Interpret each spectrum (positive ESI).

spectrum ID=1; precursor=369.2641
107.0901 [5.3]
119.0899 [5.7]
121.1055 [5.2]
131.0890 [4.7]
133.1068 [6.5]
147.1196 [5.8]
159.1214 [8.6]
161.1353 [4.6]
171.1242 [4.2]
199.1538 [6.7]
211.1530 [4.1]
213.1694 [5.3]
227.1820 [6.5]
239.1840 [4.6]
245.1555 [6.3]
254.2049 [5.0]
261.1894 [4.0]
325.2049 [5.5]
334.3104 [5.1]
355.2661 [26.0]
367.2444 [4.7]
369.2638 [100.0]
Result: Ion formula probably C21H37O5+. Another ion of the same compound would help confirm this. Retention time: 5.5 min.

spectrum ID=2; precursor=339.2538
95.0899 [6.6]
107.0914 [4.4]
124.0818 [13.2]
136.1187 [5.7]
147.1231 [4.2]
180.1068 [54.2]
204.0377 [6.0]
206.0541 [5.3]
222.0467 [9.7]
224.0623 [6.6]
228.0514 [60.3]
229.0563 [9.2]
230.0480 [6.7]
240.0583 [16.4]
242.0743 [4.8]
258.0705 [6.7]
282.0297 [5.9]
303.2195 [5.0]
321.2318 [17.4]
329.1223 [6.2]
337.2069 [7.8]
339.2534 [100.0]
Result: Ion formula C18H36NaO4+; adduct and structure open. Another ion of the same compound would help confirm this. Much of the strong signal is not assigned to this ion. Retention time: 5.6 min.

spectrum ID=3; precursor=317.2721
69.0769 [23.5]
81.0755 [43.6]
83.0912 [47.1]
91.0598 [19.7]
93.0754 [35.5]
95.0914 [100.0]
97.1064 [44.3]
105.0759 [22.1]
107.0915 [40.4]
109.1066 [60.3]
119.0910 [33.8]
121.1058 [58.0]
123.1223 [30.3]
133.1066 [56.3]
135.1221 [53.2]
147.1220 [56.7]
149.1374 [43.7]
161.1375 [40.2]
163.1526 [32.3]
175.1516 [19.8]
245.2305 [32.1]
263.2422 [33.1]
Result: Ion C18H37O4+, likely [M+H]+ of C18H36O4; structure open. Much of the strong signal is not assigned to this ion. Retention time: 5.6 min.

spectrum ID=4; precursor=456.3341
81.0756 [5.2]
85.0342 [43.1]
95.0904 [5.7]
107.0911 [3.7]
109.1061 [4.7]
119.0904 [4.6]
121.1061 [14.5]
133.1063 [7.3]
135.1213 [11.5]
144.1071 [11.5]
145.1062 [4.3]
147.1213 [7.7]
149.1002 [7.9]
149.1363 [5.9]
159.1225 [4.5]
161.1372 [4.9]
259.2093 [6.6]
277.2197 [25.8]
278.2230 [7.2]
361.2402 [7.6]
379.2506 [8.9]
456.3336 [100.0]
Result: Ion formula probably C25H46NO6+. Retention time: 5.6 min.

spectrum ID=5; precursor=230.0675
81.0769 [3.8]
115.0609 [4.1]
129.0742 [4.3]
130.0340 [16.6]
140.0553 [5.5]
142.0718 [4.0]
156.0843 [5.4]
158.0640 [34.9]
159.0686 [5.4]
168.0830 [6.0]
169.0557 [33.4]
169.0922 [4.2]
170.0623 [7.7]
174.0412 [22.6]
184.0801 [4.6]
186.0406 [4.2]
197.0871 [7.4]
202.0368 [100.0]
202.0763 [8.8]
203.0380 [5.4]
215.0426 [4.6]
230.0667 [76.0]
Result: Losses from the precursor: C2H4 to 202.0368. Formula candidates: C10H16NOS2+ (score 0.39, explains 71%). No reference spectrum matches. Retention time: 5.6 min.

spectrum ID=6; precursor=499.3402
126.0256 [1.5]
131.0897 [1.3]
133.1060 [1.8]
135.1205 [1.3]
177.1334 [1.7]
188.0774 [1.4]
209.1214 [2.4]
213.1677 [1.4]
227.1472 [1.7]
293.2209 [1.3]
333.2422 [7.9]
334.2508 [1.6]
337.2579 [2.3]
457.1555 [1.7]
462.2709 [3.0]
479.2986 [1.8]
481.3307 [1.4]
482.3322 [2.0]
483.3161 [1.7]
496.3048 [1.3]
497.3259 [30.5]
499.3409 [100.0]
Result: Ion formula probably C29H48NaO5+. A better scan would help confirm this. Retention time: 5.6 min.

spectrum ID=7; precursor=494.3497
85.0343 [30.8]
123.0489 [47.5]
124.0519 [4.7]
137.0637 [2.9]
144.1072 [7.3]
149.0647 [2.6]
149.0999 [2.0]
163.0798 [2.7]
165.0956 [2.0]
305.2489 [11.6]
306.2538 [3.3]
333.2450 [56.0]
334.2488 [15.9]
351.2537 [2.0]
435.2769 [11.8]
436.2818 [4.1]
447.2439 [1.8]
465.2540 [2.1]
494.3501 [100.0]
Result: Ion formula probably C28H48NO6+. A better scan would help confirm this. Retention time: 5.7 min.

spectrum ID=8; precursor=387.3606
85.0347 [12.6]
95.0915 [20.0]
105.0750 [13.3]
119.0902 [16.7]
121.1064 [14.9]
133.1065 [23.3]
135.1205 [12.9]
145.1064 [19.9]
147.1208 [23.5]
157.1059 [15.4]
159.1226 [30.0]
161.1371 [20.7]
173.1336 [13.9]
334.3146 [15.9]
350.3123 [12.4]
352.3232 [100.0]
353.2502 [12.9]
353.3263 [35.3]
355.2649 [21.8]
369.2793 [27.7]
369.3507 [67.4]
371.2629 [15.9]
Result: Ion formula probably C22H47N2O3+. A better scan would help confirm this. Much of the strong signal is not assigned to this ion. Retention time: 5.7 min.

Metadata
Source: Mus musculus
Acquired on: impact
Health: Chagas disease (infected)
Method: LC-MS C18 positive ESI, maXis Impact
Material: feces
Latitude and longitude as deposited: 32.84 N, 117.26 W
Treatment: Trypanosoma cruzi infection (CL+Luc)
Extract: 50% methanol
Infection phase: post
Time: day 7 post-infection
